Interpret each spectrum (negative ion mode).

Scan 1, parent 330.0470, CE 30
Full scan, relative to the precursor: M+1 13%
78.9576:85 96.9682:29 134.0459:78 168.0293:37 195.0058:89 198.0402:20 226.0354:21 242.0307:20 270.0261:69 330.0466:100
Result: Precursor loses C2H4O2 to 270.0261. Formula candidates: C11H13N3O7P- (score 0.48, explains 100%). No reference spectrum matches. RT = 2.1 min

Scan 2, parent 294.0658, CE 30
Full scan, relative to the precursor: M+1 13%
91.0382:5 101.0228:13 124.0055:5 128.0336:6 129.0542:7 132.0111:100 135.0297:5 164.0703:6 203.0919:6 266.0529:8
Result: Precursor loses C6H10O5 to 132.0111. Low-mass fragments fit 91.0382 C3H7O3-. No confident formula. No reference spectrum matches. RT = 2.1 min

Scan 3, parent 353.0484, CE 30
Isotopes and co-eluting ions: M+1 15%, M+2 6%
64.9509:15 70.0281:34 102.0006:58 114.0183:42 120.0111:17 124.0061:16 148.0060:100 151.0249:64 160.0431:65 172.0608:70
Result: Low-mass fragments fit 114.0183 C4H4NO3-, 70.0281 C3H4NO-. Formula candidates: C11H17N2O7S2- (score 0.17, explains 87%). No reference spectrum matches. RT = 2.1 min

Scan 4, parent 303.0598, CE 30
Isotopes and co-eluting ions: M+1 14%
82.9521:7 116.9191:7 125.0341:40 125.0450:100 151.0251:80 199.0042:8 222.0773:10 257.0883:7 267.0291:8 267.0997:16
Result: The ion at 151.0251 would be the monomer if this is a proton-bound dimer. Formula candidates: C14H11N2O6- (score 0.46, explains 53%). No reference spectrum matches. RT = 2.1 min

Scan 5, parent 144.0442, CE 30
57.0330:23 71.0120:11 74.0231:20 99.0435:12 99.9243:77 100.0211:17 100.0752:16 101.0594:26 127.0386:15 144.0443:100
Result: No confident formula. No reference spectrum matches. The spectrum may be mixed. RT = 2.2 min

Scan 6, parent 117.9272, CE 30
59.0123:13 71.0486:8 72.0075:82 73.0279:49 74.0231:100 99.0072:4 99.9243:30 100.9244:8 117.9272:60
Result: No confident formula. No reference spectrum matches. The spectrum may be mixed. RT = 2.3 min

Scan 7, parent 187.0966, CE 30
55.9847:4 74.0229:27 99.9238:5 100.0076:5 123.0529:5 125.0958:100[C8H13O- (loss of CH2O3)] 142.0864:5 143.0816:6 144.0443:38 187.0959:76[C9H15O4- precursor]
Result: [M-H]- of C9H16O4; best candidate, uncertain: Azelaic acid, O=C(O)CCCCCCCC(=O)O. Class: Fatty Acyls. This scan alone may not settle the call. RT = 2.3 min.
Structure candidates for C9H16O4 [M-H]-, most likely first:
- Azelaic acid, O=C(O)CCCCCCCC(=O)O: 0.51
- 3-ethylheptanedioic acid, CCC(CCCC(=O)O)CC(=O)O: 0.06
- 3,4-dimethylheptanedioic acid, CC(CCC(=O)O)C(C)CC(=O)O: 0.05
- not listed: 0.38

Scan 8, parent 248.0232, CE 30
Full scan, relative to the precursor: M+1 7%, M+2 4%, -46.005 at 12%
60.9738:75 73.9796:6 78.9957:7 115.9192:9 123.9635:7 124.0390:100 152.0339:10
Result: No confident formula. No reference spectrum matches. RT = 2.5 min

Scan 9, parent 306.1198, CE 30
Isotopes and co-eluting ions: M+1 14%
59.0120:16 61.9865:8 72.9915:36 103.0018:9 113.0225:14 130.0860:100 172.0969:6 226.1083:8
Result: Precursor loses C6H8O6 to 130.0860. Formula candidates: C12H20NO8- (score 0.63, explains 100%). Top candidate: [M-H]- of C12H21NO8. If C12H20NO8-: fragments: 226.1083 C11H16NO4-, 172.0969 C8H14NO3-, 130.0860 C6H12NO2-, 113.0225 C5H5O3-, 103.0018 C3H3O4-, 72.9915 C2HO3-, 59.0120 C2H3O2-. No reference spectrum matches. RT = 2.8 min

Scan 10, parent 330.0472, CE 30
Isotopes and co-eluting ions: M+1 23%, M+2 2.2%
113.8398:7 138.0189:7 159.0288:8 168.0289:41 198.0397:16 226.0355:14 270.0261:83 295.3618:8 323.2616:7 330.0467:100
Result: Precursor loses C2H4O2 to 270.0261. Formula candidates: C11H13N3O7P- (score 0.19, explains 73%). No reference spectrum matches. RT = 2.9 min

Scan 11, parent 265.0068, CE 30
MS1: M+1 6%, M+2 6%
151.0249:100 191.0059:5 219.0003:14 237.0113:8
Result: Precursor loses CH2O2 to 219.0003. Formula candidates: C6H9N4O4S2- (score 0.34, explains 90%). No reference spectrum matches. RT = 3.1 min

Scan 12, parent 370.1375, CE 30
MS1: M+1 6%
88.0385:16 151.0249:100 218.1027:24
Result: Low-mass fragments fit 88.0385 C3H6NO2-. Formula candidates: C12H25N3O8P- (score 0.62, explains 80%); C19H20N3O5- (score 0.09, explains 80%). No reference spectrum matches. RT = 3.2 min

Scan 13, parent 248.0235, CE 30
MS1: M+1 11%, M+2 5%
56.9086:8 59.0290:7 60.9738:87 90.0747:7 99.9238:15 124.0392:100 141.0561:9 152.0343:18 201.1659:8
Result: Formula candidates: C8H10NO6S- (score 0.20, explains 64%). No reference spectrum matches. RT = 3.3 min

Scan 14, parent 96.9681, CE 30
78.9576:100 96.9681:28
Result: Reads as inorganic or metal-containing ion. RT = 3.5 min

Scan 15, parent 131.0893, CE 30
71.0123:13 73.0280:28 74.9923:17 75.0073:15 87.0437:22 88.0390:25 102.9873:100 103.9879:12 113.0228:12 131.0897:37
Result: No confident formula. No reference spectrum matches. The spectrum may be mixed. RT = 3.9 min

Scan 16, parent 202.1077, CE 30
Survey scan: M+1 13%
130.0860:100[C6H12NO2- (loss of C3H4O2)] 131.0890:5
Result: Likely formula C9H17NO4 ([M-H]-, ion C9H16NO4-). RT = 4.2 min.
Structure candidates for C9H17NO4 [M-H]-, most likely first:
- 2-(2-carboxyethylamino)-4-methylpentanoic acid, CC(C)CC(NCCC(=O)O)C(=O)O: 0.06
- 2-(2-carboxyethylamino)-3-methylpentanoic acid, CCC(C)C(NCCC(=O)O)C(=O)O: 0.03
- 3-hydroxypropionyl leucine, CC(C)CC(NC(=O)CCO)C(=O)O: 0.03
- not listed: 0.88

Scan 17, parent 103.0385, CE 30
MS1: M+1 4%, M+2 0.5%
57.0330:5[C3H5O- (loss of CH2O2)] 59.0123:100[C2H3O2- (loss of C2H4O)] 74.0232:4 103.0386:22[C4H7O3- precursor]
Result: Ion formula C4H7O3-; adduct and structure open. This scan alone may not settle the call. RT = 4.8 min

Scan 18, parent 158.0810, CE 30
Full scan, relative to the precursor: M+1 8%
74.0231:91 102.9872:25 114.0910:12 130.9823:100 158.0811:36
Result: Likely formula C7H13NO3 ([M-H]-, ion C7H12NO3-). RT = 5.2 min

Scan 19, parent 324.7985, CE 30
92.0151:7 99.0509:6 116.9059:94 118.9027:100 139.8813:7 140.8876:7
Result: Reads as inorganic or metal-containing ion. RT = 5.3 min

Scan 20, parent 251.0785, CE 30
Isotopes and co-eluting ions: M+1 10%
135.0299:100[C5H3N4O- (*n1cnc2c(=O)[nH]cnc21)] 161.0461:12[C7H5N4O- (loss of C3H6O3)] 251.0786:90[C10H11N4O4- precursor]
Result: Likely Deoxyinosine, O=c1[nH]cnc2c1ncn2C1CC(O)C(CO)O1 (C10H12N4O4, [M-H]-). Class: Purine nucleosides. RT = 5.3 min.
Structure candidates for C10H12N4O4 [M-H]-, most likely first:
- Deoxyinosine, O=c1[nH]cnc2c1ncn2C1CC(O)C(CO)O1: 0.78
- not listed: 0.22

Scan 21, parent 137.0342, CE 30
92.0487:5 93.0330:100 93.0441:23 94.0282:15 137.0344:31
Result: Ion formula probably C6H5N2O2-. The spectrum may be mixed. RT = 5.3 min

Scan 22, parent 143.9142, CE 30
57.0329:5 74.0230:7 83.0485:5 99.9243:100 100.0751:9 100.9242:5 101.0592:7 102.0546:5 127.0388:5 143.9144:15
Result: Precursor loses CO2 to 99.9243. No confident formula. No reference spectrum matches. The spectrum may be mixed. RT = 5.4 min

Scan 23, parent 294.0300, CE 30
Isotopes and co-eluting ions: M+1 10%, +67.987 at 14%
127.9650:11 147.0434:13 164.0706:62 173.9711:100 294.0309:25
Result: Formula candidates: C11H14Cl2NO4- (score 0.09, explains 90%). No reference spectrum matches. RT = 5.5 min

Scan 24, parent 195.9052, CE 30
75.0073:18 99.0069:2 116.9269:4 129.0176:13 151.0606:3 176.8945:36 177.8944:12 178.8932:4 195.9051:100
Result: Precursor loses H2O to 177.8944. No confident formula. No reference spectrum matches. RT = 5.5 min

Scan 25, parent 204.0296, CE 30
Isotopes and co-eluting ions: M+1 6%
160.0393:100[C9H6NO2- (loss of CO2)] 204.0287:16[C10H6NO4- precursor]
Result: [M-H]- of C10H7NO4; a weak lead is xanthurenic acid, O=C(O)c1cc(O)c2cccc(O)c2n1 or something close to it. RT = 5.5 min.
Structure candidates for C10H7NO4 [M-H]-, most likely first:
- xanthurenic acid, O=C(O)c1cc(O)c2cccc(O)c2n1: 0.47
- not listed: 0.53

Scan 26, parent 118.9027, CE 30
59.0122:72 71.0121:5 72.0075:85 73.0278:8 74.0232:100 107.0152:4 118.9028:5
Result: No confident formula. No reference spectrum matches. RT = 5.5 min

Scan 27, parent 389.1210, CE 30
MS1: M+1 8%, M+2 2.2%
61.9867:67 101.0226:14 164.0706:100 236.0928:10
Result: Formula candidates: C15H21N2O10- (score 0.14, explains 89%). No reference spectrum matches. RT = 5.7 min

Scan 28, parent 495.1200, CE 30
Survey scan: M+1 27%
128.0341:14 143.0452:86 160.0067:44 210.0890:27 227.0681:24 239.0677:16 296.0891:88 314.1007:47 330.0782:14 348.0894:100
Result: Formula candidates: C21H23N2O12- (score 0.16, explains 97%). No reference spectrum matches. RT = 6.0 min

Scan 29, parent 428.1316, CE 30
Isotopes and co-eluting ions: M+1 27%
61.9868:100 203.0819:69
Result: Formula candidates: C17H22N3O10- (score 0.09, explains 79%). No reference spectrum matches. RT = 6.3 min

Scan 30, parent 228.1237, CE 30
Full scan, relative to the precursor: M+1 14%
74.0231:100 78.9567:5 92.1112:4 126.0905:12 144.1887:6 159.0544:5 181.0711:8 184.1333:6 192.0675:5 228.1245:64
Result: Formula candidates: C11H18NO4- (score 0.83, explains 65%). Top candidate: [M-H]- of C11H19NO4. If C11H18NO4-: fragment formulas: 184.1333 C10H18NO2-, 126.0905 C7H12NO-, 74.0231 C2H4NO2-. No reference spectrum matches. RT = 6.4 min

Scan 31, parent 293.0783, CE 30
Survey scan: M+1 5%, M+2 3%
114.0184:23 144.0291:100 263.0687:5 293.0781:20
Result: Low-mass fragments fit 114.0184 C4H4NO3-. Formula candidates: C10H17N2O6S- (score 0.36, explains 95%). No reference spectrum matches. RT = 6.5 min

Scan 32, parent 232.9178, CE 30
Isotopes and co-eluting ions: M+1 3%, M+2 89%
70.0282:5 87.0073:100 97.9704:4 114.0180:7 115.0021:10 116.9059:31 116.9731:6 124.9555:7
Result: Formula candidates: C4H4Cl2O5P- (score 0.31, explains 71%). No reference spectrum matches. RT = 6.6 min

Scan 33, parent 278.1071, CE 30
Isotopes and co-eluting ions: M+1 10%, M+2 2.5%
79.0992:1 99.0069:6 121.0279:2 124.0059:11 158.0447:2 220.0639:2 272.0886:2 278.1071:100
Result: Formula candidates: C11H20NO5S- (score 0.51, explains 81%). Top candidate: [M-H]- of C11H21NO5S. If C11H20NO5S-: fragments: 220.0639 C8H14NO4S-, 158.0447 C6H8NO4-, 124.0059 C2H6NO3S-, 121.0279 C7H5O2-, 99.0069 C4H3O3-. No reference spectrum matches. RT = 6.7 min

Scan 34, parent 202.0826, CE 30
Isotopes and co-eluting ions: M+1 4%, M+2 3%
59.0121:6 74.0232:8[C2H4NO2- (loss of C5H8N2O2)] 114.0544:10[C5H8NO2- (loss of C2H4N2O2)] 116.0489:19 116.9268:10 131.0812:100[C5H11N2O2- (loss of C2HNO2)] 139.1108:4 157.0606:59[C6H9N2O3- (loss of CH3NO)] 183.1018:5 194.8168:5
Result: Ion formula probably C7H12N3O4-. RT = 6.7 min

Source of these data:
Species: Mus musculus
MS platform: Thermo Q Exactive Orbitrap
Study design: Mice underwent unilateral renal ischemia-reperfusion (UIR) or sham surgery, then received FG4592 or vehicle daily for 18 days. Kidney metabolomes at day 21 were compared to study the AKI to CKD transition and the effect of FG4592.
Material: kidney
Method: negative mode
Treatment: unilateral ischemia-reperfusion (UIR)
Time: day 21 after surgery
Strain: C57BL/6
Project: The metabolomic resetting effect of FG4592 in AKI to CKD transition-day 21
